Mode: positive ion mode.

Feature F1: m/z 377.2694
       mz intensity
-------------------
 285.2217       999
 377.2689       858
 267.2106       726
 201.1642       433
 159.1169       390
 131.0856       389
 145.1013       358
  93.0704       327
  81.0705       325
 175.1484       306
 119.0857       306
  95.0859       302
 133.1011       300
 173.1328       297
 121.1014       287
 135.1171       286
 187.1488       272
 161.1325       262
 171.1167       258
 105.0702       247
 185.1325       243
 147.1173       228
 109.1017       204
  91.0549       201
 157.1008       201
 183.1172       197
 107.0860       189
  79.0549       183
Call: Probably MG 20:5, C23H36O4, as [M+H]+. It comes off at 7.0 min.
Peak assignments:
- 79.0549 C6H7+
- 81.0705 C6H9+
- 91.0549 C7H7+
- 93.0704 C7H9+
- 95.0859 C7H11+
- 105.0702 C8H9+
- 107.0860 C8H11+
- 109.1017 C8H13+
- 119.0857 C9H11+
- 121.1014 C9H13+
- 131.0856 C10H11+
- 133.1011 C10H13+
- 135.1171 C10H15+
- 145.1013 C11H13+
- 147.1173 C11H15+
- 157.1008 C12H13+
- 159.1169 C12H15+
- 161.1325 C12H17+
- 171.1167 C13H15+
- 173.1328 C13H17+
- 175.1484 C13H19+
- 183.1172 C14H15+ (C9H22O4 lost)
- 185.1325 C14H17+ (C9H20O4 lost)
- 187.1488 C14H19+ (C9H18O4 lost)
- 201.1642 C15H21+ (C8H16O4 lost)
- 285.2217 C20H29O+ (C3H8O3 lost)
- 377.2689 precursor

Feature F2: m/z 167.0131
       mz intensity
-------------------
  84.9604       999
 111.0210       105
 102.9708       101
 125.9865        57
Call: Reads as inorganic or metal-containing ion. It comes off at 6.7 min.

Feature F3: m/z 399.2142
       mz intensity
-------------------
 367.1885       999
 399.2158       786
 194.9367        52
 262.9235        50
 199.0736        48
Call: Best ion formula, uncertain: C22H32NaO5+. Another ion of the same compound would help confirm this. It comes off at 6.7 min.
Peak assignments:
- 199.0736 C11H12NaO2+
- 367.1885 C21H28NaO4+ (CH4O lost)
- 399.2158 precursor

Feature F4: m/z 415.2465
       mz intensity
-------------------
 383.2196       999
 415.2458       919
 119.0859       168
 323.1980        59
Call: Fragments with one fitting formula: 119.0859 C9H11+. Tentative formulas, best first: C18H40O8P+ 0.10. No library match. It comes off at 6.9 min.

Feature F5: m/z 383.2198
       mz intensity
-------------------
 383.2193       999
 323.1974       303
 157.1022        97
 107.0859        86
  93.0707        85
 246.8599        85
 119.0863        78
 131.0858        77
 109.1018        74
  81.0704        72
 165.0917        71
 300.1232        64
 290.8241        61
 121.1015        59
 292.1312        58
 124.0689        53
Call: Best ion formula, uncertain: C22H32NaO4+. It comes off at 6.5 min.
Peak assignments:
- 81.0704 C6H9+
- 93.0707 C7H9+
- 107.0859 C8H11+
- 109.1018 C8H13+
- 119.0863 C9H11+
- 121.1015 C9H13+
- 131.0858 C10H11+
- 157.1022 C12H13+
- 165.0917 C10H13O2+
- 383.2193 precursor

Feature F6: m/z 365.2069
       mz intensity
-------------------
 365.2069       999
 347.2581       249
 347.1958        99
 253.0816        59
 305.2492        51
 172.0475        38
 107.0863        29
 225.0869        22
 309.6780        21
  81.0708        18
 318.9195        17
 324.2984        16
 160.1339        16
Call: Fragments with one fitting formula: 160.1339 C8H18NO2+, 107.0863 C8H11+. No formula scored well. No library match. It comes off at 6.5 min.

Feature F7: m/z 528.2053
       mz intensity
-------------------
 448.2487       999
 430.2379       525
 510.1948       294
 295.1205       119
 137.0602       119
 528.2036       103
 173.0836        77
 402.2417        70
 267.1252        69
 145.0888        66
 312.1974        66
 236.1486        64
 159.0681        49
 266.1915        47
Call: Best ion formula, uncertain: C28H34NO7S+. It comes off at 7.2 min.
Peak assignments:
- 137.0602 C8H9O2+
- 266.1915 C19H24N+
- 295.1205 C18H17NO3+•
- 312.1974 C20H26NO2+
- 430.2379 C28H32NO3+ (H2O4S lost)
- 448.2487 C28H34NO4+ (SO3 lost)
- 510.1948 C28H32NO6S+ (H2O lost)
- 528.2036 precursor

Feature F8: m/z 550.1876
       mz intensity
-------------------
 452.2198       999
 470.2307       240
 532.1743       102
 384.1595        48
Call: Best ion formula, uncertain: C28H33NNaO7S+. Another ion of the same compound would help confirm this. It comes off at 7.2 min.
Peak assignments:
- 452.2198 C28H31NNaO3+ (H2O4S lost)
- 470.2307 C28H33NNaO4+ (SO3 lost)

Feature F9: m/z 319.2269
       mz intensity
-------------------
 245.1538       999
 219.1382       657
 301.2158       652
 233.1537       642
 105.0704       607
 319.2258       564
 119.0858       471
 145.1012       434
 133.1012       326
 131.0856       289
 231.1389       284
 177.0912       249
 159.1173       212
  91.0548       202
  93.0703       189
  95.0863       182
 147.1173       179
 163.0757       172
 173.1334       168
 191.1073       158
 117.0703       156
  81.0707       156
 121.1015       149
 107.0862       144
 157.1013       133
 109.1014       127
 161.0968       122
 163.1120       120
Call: Fragments with one fitting formula: 173.1334 C13H17+, 163.1120 C11H15O+, 159.1173 C12H15+, 157.1013 C12H13+, 147.1173 C11H15+, 145.1012 C11H13+, 133.1012 C10H13+, 131.0856 C10H11+, 121.1015 C9H13+, 119.0858 C9H11+, 117.0703 C9H9+, 109.1014 C8H13+, 107.0862 C8H11+, 105.0704 C8H9+, 95.0863 C7H11+, 93.0703 C7H9+, 91.0548 C7H7+, 81.0707 C6H9+. Possible markers: 91.0548 (benzyl or tropylium). No formula scored well. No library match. It comes off at 6.4 min.

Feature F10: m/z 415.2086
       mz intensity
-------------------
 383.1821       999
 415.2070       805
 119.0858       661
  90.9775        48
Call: Fragments with one fitting formula: 119.0858 C9H11+. Tentative formulas, best first: C19H31N2O8+ 0.14. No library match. It comes off at 6.7 min.

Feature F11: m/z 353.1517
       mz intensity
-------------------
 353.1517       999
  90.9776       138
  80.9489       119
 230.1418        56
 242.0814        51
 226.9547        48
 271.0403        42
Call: Best ion formula, uncertain: C20H26KO3+. Another ion of the same compound would help confirm this. It comes off at 6.1 min.

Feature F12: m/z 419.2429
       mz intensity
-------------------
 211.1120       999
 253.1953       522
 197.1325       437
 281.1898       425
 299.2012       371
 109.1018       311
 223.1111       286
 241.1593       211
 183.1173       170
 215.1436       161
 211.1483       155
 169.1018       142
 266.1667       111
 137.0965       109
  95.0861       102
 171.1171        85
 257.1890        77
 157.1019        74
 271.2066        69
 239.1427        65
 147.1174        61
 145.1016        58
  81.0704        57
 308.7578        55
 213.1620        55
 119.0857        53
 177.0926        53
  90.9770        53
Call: Best ion formula, uncertain: C24H35O6+. It comes off at 6.5 min.
Peak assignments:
- 81.0704 C6H9+
- 95.0861 C7H11+
- 109.1018 C8H13+
- 119.0857 C9H11+
- 137.0965 C9H13O+
- 145.1016 C11H13+
- 147.1174 C11H15+
- 157.1019 C12H13+
- 169.1018 C13H13+
- 171.1171 C13H15+
- 177.0926 C11H13O2+
- 183.1173 C14H15+
- 197.1325 C15H17+
- 211.1120 C15H15O+
- 211.1483 C16H19+
- 215.1436 C15H19O+
- 241.1593 C17H21O+ (C7H14O5 lost)
- 253.1953 C19H25+ (C5H10O6 lost)
- 266.1667 C19H22O+•
- 271.2066 C19H27O+ (C5H8O5 lost)
- 299.2012 C20H27O2+ (C4H8O4 lost)

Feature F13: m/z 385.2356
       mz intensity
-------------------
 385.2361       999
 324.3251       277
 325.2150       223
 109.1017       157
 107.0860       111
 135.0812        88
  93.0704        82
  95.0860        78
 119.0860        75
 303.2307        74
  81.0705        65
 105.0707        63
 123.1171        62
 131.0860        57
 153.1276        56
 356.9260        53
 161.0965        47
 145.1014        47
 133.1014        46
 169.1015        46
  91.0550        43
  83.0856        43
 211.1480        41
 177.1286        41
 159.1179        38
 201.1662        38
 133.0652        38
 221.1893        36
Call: C22H34NaO4+; most likely C22H34O4 as [M+Na]+. No structure assigned. It comes off at 6.8 min.
Peak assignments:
- 81.0705 C6H9+
- 83.0856 C6H11+
- 91.0550 C7H7+
- 93.0704 C7H9+
- 95.0860 C7H11+
- 105.0707 C8H9+
- 107.0860 C8H11+
- 109.1017 C8H13+
- 119.0860 C9H11+
- 123.1171 C9H15+
- 131.0860 C10H11+
- 133.0652 C9H9O+
- 133.1014 C10H13+
- 135.0812 C9H11O+
- 145.1014 C11H13+
- 153.1276 C10H17O+
- 159.1179 C12H15+
- 161.0965 C11H13O+
- 169.1015 C13H13+
- 177.1286 C12H17O+
- 211.1480 C16H19+ (C6H15NaO4 lost)
- 221.1893 C13H26NaO+ (C9H8O3 lost)
- 303.2307 C18H32NaO2+ (C4H2O2 lost)
- 325.2150 C20H30NaO2+ (C2H4O2 lost)
- 385.2361 precursor

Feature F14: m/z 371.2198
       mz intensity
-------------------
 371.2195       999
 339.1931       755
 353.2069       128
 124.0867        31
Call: Best ion formula, uncertain: C21H32NaO4+. It comes off at 7.0 min.
Peak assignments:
- 339.1931 C20H28NaO3+ (CH4O lost)
- 371.2195 precursor

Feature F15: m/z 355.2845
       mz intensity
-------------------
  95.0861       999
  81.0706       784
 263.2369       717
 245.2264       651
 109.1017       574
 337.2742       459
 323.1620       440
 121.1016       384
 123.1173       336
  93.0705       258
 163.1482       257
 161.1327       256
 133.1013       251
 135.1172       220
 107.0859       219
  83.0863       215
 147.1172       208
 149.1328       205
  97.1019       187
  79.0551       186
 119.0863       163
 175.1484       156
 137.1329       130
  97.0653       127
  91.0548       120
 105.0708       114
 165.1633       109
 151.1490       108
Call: C21H39O4+; most likely C21H38O4 as [M+H]+. No structure assigned. It comes off at 6.1 min.
Peak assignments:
- 79.0551 C6H7+
- 81.0706 C6H9+
- 83.0863 C6H11+
- 91.0548 C7H7+
- 93.0705 C7H9+
- 95.0861 C7H11+
- 97.0653 C6H9O+
- 97.1019 C7H13+
- 105.0708 C8H9+
- 107.0859 C8H11+
- 109.1017 C8H13+
- 119.0863 C9H11+
- 121.1016 C9H13+
- 123.1173 C9H15+
- 133.1013 C10H13+
- 135.1172 C10H15+
- 137.1329 C10H17+
- 147.1172 C11H15+
- 149.1328 C11H17+
- 151.1490 C11H19+
- 161.1327 C12H17+ (C9H22O4 lost)
- 163.1482 C12H19+ (C9H20O4 lost)
- 175.1484 C13H19+ (C8H20O4 lost)
- 245.2264 C18H29+ (C3H10O4 lost)
- 337.2742 C21H37O3+ (H2O lost)

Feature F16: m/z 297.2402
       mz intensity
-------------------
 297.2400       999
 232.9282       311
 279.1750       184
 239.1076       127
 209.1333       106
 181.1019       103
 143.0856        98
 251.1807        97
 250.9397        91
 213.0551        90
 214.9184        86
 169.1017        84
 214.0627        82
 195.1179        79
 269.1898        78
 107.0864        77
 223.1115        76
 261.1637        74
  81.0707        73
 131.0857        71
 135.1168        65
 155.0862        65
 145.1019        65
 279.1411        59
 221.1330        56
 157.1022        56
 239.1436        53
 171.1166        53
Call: Fragments with one fitting formula: 81.0707 C6H9+. No formula scored well. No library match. It comes off at 6.3 min.

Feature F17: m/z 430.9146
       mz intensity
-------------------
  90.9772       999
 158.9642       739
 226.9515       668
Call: Probably not a sample metabolite as such: salt cluster ion, C6H6O12Na7+. It comes off at 7.2 min.

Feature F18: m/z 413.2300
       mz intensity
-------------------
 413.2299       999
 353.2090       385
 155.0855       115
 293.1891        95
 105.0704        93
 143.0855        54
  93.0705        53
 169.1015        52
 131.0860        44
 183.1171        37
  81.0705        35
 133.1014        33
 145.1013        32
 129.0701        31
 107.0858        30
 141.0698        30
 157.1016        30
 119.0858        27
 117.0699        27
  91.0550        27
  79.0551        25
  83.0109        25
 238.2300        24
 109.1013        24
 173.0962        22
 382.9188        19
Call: Best ion formula, uncertain: C23H34NaO5+. It comes off at 6.3 min.
Candidates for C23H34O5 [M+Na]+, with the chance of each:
- CC(=O)OCC12CCC(OC(C)=O)CC1=CCC1C2CCC2(C)C(O)CCC12 17%
- CC(=O)OC1CCC2(CO)C(=CCC3C2CCC2(C)C(OC(C)=O)CCC32)C1 8%
- CC=C1C(C2(C)CCCC(C)(C)C2)=CCC2C(OC(C)=O)OC(OC(C)=O)C12 7%
- none of these 68%
Peak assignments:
- 79.0551 C6H7+
- 81.0705 C6H9+
- 83.0109 C2H4NaO2+
- 91.0550 C7H7+
- 93.0705 C7H9+
- 105.0704 C8H9+
- 107.0858 C8H11+
- 109.1013 C8H13+
- 117.0699 C9H9+
- 119.0858 C9H11+
- 129.0701 C10H9+
- 131.0860 C10H11+
- 133.1014 C10H13+
- 141.0698 C11H9+
- 143.0855 C11H11+
- 145.1013 C11H13+
- 155.0855 C12H11+
- 157.1016 C12H13+
- 169.1015 C13H13+
- 173.0962 C12H13O+
- 183.1171 C14H15+
- 293.1891 C19H26NaO+ (C4H8O4 lost)
- 353.2090 C21H30NaO3+ (C2H4O2 lost)
- 413.2299 precursor

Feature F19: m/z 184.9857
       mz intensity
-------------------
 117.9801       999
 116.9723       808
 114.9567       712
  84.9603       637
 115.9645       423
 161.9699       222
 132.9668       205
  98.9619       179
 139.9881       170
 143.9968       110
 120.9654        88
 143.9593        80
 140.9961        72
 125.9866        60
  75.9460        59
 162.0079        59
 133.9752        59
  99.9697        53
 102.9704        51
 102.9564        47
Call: Reads as inorganic or metal-containing ion. It comes off at 6.1 min.

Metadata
Species: Stachytarpheta cayennensis
Mass spectrometer: Q Exactive
Latitude and longitude as deposited: 21.64 N, 158.07 W
Material: plant
Method: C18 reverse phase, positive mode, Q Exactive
Extract: methanol-water (4:1)
Dataset: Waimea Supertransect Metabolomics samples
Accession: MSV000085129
